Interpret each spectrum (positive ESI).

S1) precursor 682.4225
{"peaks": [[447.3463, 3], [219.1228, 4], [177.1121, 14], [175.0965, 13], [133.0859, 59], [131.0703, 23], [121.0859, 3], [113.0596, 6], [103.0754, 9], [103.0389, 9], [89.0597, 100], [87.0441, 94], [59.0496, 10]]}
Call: Ion C29H64NO16+, likely [M+NH4]+ of C29H60O16; structure open. (p = 0.76). It comes off at 3.2 min.
Peak formulas, by exact mass: 59.0496 C3H7O+; 87.0441 C4H7O2+; 89.0597 C4H9O2+; 103.0389 C4H7O3+; 103.0754 C5H11O2+; 113.0596 C6H9O2+; 131.0703 C6H11O3+; 175.0965 C8H15O4+; 177.1121 C8H17O4+

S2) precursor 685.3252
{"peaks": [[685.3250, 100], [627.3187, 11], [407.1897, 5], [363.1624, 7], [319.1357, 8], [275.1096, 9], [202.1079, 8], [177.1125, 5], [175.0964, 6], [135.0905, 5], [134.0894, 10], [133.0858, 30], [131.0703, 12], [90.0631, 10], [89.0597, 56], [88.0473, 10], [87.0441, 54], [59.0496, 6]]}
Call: Fragments with one fitting formula: 89.0597 C4H9O2+, 87.0441 C4H7O2+, 59.0496 C3H7O+. Possible markers: 89.0597 (polyethylene glycol unit). It comes off at 3.2 min.

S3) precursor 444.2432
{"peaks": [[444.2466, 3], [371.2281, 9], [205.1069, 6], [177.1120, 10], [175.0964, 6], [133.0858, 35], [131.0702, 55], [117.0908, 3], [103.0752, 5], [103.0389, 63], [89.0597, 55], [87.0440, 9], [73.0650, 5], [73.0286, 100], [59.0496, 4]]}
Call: Tentative composition C18H38NO11+. (p = 0.54). It comes off at 3.2 min.
Peak formulas, by exact mass: 73.0286 C3H5O2+; 73.0650 C4H9O+; 87.0440 C4H7O2+; 89.0597 C4H9O2+; 103.0389 C4H7O3+; 103.0752 C5H11O2+; 131.0702 C6H11O3+; 175.0964 C8H15O4+; 177.1120 C8H17O4+; 205.1069 C9H17O5+; 371.2281 C16H35O9+; 444.2466 C18H38NO11+ (precursor)

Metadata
Organism or sample type: Homo sapiens
Acquired on: Q Exactive
Study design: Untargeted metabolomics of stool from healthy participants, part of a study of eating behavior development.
Method: C18 RP-UHPLC, Q Exactive, positive mode
Extract: ethanol-water (9:1)
Material: stool
Clinical group: healthy
Study: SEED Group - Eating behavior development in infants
Keywords: Metabolomics
